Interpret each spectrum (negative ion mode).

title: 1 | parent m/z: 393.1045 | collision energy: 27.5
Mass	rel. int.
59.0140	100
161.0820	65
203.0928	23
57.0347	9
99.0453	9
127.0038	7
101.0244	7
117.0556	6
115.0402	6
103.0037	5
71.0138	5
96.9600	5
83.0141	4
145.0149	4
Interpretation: Tentative composition C15H21O12-.

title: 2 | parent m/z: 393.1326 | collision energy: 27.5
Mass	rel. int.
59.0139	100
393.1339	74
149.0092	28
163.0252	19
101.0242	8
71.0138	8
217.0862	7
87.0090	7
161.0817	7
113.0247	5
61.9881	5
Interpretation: Low-mass fragments fit 113.0247 C5H5O3-, 101.0242 C4H5O3-, 87.0090 C3H3O3-, 71.0138 C3H3O2-, 59.0139 C2H3O2-. Formula candidates: C15H25N2O8S- (score 0.41, explains 100%); C23H21O6- (score 0.16, explains 94%).

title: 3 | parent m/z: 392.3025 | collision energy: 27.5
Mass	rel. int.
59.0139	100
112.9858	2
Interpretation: Low-mass fragments fit 59.0139 C2H3O2-. Formula candidates: C20H42NO6- (score 0.53, explains 67%).

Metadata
Source given for the study: Cercis glabra
Acquired on: Q Exactive
Data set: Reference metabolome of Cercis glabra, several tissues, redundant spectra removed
